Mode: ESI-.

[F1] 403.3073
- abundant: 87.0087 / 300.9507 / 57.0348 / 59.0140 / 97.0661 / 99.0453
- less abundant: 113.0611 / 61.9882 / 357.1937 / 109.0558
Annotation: Tentative composition C22H43O6-. Estimated probability 0.68. Eluted at 435 s. Energy setting: 28.
Assigned peaks: 57.0348: C3H5O-; 59.0140: C2H3O2-; 87.0087: C3H3O3-; 97.0661: C6H9O-; 99.0453: C5H7O2-; 113.0611: C6H9O2-

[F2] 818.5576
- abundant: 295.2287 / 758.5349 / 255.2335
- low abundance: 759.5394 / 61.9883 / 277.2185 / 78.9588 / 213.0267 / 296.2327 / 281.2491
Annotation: A weak lead: PC 34:2;O, C42H80NO9P, [M+HCOO]-. Estimated probability 0.68. Eluted at 435 s. Energy setting: 28.
Assigned peaks: 78.9588: O3P-; 255.2335: C16H31O2-; 277.2185: C18H29O2-; 281.2491: C18H33O2-; 295.2287: C18H31O3-; 758.5349: C41H77NO9P- loss of C2H4O2

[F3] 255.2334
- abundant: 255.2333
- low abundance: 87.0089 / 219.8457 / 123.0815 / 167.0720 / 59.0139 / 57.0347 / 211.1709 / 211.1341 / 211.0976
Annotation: Composition C16H31O2-; not identified further. May be an in-source fragment. Eluted at 437 s. Energy setting: 28.

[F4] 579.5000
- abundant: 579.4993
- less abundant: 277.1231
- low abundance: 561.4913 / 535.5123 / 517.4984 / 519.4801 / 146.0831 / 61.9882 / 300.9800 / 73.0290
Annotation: Composition C36H67O5-; not identified further. Estimated probability 0.96. Eluted at 438 s. Energy setting: 28.
Assigned peaks: 73.0290: C3H5O2-; 517.4984: C35H65O2- loss of CH2O3; 519.4801: C34H63O3- loss of C2H4O2; 535.5123: C35H67O3- loss of CO2; 561.4913: C36H65O4- loss of H2O; 579.4993: C36H67O5- precursor

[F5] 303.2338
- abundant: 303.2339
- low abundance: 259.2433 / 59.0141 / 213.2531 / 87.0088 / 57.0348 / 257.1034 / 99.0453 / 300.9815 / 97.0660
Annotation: Tentative composition C20H31O2-. May be an in-source fragment. Estimated probability 0.89. Eluted at 439 s. Energy setting: 28.
Assigned peaks: 57.0348: C3H5O-; 59.0141: C2H3O2-; 97.0660: C6H9O-; 99.0453: C5H7O2-; 259.2433: C19H31- loss of CO2; 303.2339: C20H31O2- precursor

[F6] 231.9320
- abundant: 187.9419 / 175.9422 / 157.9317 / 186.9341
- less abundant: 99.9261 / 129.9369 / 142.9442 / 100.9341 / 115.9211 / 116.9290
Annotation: Reads as inorganic or metal-containing ion. Estimated probability 0.80. Eluted at 440 s. Energy setting: 28.

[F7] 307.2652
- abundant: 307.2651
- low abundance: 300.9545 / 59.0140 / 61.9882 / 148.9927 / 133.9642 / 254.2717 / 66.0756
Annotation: Tentative composition C20H35O2-. This ion alone may not settle the call. Eluted at 440 s. Energy setting: 28.

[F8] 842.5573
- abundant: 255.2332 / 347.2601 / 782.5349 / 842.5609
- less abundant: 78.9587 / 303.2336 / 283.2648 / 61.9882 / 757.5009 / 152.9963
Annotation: Tentative composition C45H81NO11P-. Class: Glycerophospholipids. Estimated probability 0.83. Eluted at 441 s. Energy setting: 28.
Assigned peaks: 78.9587: O3P-; 152.9963: C3H6O5P-; 255.2332: C16H31O2-; 283.2648: C18H35O2-; 303.2336: C20H31O2-; 347.2601: C22H35O3-; 757.5009: C41H74O10P- loss of C4H7NO; 782.5349: C43H77NO9P- loss of C2H4O2; 842.5609: C45H81NO11P- precursor

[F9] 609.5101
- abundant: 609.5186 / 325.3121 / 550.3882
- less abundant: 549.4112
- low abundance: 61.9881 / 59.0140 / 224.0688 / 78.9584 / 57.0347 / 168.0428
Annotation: Small ions: 59.0140 C2H3O2-, 57.0347 C3H5O-. Eluted at 442 s. Energy setting: 28.

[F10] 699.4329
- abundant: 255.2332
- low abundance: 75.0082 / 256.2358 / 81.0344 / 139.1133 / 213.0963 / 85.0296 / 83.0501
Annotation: Tentative composition C37H63O12-. Estimated probability 0.51. Eluted at 444 s. Energy setting: 28.
Assigned peaks: 75.0082: C2H3O3-; 255.2332: C16H31O2-

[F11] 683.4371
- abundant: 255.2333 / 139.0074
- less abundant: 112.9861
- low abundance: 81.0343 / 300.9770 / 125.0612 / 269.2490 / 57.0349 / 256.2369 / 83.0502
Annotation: Small ions: 125.0612 C7H9O2-, 83.0502 C5H7O-, 81.0343 C5H5O-, 57.0349 C3H5O-. Eluted at 445 s. Energy setting: 28.

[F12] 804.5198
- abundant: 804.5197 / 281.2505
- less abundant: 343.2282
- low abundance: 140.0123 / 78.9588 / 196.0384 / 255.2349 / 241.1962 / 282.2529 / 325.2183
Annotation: Composition C45H75NO9P-; not identified further. Eluted at 445 s. Energy setting: 28.

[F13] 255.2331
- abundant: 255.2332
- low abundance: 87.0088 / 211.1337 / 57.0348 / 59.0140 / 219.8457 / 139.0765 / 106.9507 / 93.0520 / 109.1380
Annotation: Tentative composition C16H31O2-. Eluted at 446 s. Energy setting: 28.

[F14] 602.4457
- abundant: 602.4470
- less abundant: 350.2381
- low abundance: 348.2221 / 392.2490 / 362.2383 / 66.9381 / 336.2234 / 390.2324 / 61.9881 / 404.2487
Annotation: Tentative composition C33H64NO6S-. Estimated probability 0.51. Eluted at 447 s. Energy setting: 28.
Assigned peaks: 348.2221: C17H34NO4S-; 350.2381: C17H36NO4S-; 362.2383: C18H36NO4S-; 390.2324: C19H36NO5S-; 392.2490: C19H38NO5S-; 404.2487: C20H38NO5S- loss of C13H26O; 602.4470: C33H64NO6S- precursor
Structure candidates for C33H65NO6S [M-H]-, most likely first: 8% CCCCCCC=CCCCCCCC(O)C(=O)N(CC(O)CCCCCCCCCCCCCC)CS(=O)(=O)O; 3% CCCCCCCCC=CCCCCC(O)C(=O)NC(CS(=O)(=O)O)C(O)CCCCCCCCCCCCCC; 89% other

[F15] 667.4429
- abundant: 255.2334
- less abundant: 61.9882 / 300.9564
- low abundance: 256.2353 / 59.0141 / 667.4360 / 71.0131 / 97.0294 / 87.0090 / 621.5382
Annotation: Small ions: 97.0294 C5H5O2-, 87.0090 C3H3O3-, 59.0141 C2H3O2-. Eluted at 447 s. Energy setting: 28.

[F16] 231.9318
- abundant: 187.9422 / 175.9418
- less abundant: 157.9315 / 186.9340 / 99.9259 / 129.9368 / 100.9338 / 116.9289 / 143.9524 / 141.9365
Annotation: Reads as inorganic or metal-containing ion. Estimated probability 0.80. Eluted at 448 s. Energy setting: 28.

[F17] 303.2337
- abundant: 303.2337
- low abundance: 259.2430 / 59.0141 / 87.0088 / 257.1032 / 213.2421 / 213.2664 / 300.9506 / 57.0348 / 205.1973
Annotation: Likely formula C20H32O2 ([M-H]-, ion C20H31O2-). Estimated probability 0.85. Eluted at 448 s. Energy setting: 28.
Assigned peaks: 57.0348: C3H5O-; 59.0141: C2H3O2-; 205.1973: C15H25- loss of C5H6O2; 259.2430: C19H31- loss of CO2; 303.2337: C20H31O2- precursor

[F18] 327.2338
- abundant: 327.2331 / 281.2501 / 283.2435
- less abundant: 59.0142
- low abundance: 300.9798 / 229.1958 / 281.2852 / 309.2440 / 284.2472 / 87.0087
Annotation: Composition C22H31O2-; not identified further. May be an in-source fragment. Estimated probability 0.99. Eluted at 449 s. Energy setting: 28.
Assigned peaks: 59.0142: C2H3O2-; 229.1958: C17H25- loss of C5H6O2; 283.2435: C21H31- loss of CO2; 327.2331: C22H31O2- precursor

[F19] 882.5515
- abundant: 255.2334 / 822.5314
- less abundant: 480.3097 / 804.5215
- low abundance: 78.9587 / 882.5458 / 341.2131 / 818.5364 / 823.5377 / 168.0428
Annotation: Likely formula C46H80NO10P ([M+HCOO]-, ion C47H81NO12P-). Class: Glycerophospholipids. Estimated probability 0.93. Eluted at 450 s. Energy setting: 28.
Assigned peaks: 78.9587: O3P-; 168.0428: C4H11NO4P-; 255.2334: C16H31O2-; 341.2131: C22H29O3-; 480.3097: C23H47NO7P-; 804.5215: C45H75NO9P- loss of C2H6O3; 818.5364: C46H77NO9P- loss of CH2O2 + H2O; 822.5314: C45H77NO10P- loss of C2H4O2; 882.5458: C47H81NO12P- precursor

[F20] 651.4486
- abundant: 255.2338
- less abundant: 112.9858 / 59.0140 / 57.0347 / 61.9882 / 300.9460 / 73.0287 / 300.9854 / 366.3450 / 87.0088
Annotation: Small ions: 87.0088 C3H3O3-, 59.0140 C2H3O2-, 57.0347 C3H5O-. Eluted at 450 s. Energy setting: 28.

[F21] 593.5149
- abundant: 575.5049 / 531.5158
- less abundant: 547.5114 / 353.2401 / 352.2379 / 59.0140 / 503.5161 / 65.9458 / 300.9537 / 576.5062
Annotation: Tentative composition C37H69O5-. Estimated probability 0.76. Eluted at 451 s. Energy setting: 28.
Assigned peaks: 59.0140: C2H3O2-; 531.5158: C36H67O2- loss of CH2O3; 547.5114: C36H67O3- loss of CH2O2; 575.5049: C37H67O4- loss of H2O

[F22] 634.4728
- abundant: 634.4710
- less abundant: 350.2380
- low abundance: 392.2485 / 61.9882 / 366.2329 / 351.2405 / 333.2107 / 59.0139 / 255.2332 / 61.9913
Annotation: Tentative formulas, best first: C34H68NO7S-, score 0.89. Under C34H68NO7S-: assigned ions: 392.2485 C19H38NO5S-, 366.2329 C17H36NO5S-, 350.2380 C17H36NO4S-, 333.2107 C17H33O4S-, 255.2332 C16H31O2-, 59.0139 C2H3O2-. Eluted at 451 s. Energy setting: 28.

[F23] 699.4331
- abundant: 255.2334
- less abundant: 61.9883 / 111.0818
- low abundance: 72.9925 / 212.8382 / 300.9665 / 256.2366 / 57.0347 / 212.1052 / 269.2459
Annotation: Small ions: 111.0818 C7H11O-, 57.0347 C3H5O-. Eluted at 452 s. Energy setting: 28.

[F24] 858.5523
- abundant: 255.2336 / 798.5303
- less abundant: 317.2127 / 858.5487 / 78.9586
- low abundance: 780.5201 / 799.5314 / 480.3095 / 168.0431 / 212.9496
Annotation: Likely the lipid PC 36:4;O2 (C44H80NO10P, [M+HCOO]-). Estimated probability 0.77. Eluted at 453 s. Energy setting: 28.
Assigned peaks: 78.9586: O3P-; 168.0431: C4H11NO4P-; 255.2336: C16H31O2-; 317.2127: C20H29O3-; 480.3095: C23H47NO7P-; 780.5201: C43H75NO9P- loss of C2H6O3; 798.5303: C43H77NO10P- loss of C2H4O2; 858.5487: C45H81NO12P- precursor

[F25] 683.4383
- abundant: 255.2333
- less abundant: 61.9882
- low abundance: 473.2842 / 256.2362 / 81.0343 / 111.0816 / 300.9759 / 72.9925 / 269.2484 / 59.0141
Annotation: Small ions: 111.0816 C7H11O-, 59.0141 C2H3O2-. Eluted at 454 s. Energy setting: 28.

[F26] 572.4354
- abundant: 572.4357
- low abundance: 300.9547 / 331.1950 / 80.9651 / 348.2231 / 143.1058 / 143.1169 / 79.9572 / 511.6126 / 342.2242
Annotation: Tentative composition C32H62NO5S-. Eluted at 454 s. Energy setting: 28.

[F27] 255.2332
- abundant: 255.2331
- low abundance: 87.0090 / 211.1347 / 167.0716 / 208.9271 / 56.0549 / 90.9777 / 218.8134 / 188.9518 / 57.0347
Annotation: Tentative composition C16H31O2-. Eluted at 455 s. Energy setting: 28.

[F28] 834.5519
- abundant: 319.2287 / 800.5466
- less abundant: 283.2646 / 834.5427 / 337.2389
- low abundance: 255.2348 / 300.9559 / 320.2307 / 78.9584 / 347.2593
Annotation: Likely the lipid PC 34:2;O2 (C42H80NO10P, [M+HCOO]-). This scan alone may not settle the call. Estimated probability 0.80. Eluted at 455 s. Energy setting: 28.
Assigned peaks: 78.9584: O3P-; 283.2646: C18H35O2-; 319.2287: C20H31O3-; 337.2389: C20H33O4-; 347.2593: C22H35O3-; 834.5427: C43H81NO12P- precursor

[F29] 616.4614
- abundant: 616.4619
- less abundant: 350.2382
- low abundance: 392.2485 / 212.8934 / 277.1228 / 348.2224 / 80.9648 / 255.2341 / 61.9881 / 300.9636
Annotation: Tentative formulas, best first: C34H66NO6S-, score 0.15. Eluted at 456 s. Energy setting: 28.

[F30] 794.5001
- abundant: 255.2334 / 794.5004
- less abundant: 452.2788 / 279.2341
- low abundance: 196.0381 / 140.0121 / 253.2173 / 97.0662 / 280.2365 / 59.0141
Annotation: Likely formula C43H74NO10P ([M-H]-, ion C43H73NO10P-). Class: Glycerophospholipids. Estimated probability 0.93. Eluted at 457 s. Energy setting: 28.
Assigned peaks: 59.0141: C2H3O2-; 97.0662: C6H9O-; 140.0121: C2H7NO4P-; 196.0381: C5H11NO5P-; 253.2173: C16H29O2-; 255.2334: C16H31O2-; 279.2341: C18H31O2-; 452.2788: C21H43NO7P-; 794.5004: C43H73NO10P- precursor

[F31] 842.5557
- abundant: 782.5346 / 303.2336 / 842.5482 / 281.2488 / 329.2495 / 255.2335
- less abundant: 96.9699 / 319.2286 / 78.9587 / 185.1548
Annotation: Neutral losses: C2H4O2 to 782.5346. Eluted at 457 s. Energy setting: 28.

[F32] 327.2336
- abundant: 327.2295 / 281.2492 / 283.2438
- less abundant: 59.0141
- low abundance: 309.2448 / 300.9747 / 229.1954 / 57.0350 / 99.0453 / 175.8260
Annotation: Neutral losses: CO2 to 283.2438. Small ions: 99.0453 C5H7O2-, 59.0141 C2H3O2-, 57.0350 C3H5O-. Eluted at 457 s. Energy setting: 28.

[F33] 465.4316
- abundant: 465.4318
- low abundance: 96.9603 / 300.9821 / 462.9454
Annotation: Tentative composition C30H57O3-. May be an in-source fragment. Eluted at 458 s. Energy setting: 28.

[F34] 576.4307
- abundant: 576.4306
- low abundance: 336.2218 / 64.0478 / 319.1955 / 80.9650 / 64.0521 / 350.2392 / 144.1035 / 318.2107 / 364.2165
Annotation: Tentative composition C31H62NO6S-. Estimated probability 0.51. Eluted at 459 s. Energy setting: 28.
Assigned peaks: 80.9650: HO3S-; 144.1035: C7H14NO2-; 318.2107: C16H32NO3S-; 319.1955: C16H31O4S-; 336.2218: C16H34NO4S-; 364.2165: C17H34NO5S-; 576.4306: C31H62NO6S- precursor

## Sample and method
Sample origin: Mus musculus
Instrument: Thermo Q Exactive HF hybrid Orbitrap
Material: liver
Medium: standard chow diet
Study: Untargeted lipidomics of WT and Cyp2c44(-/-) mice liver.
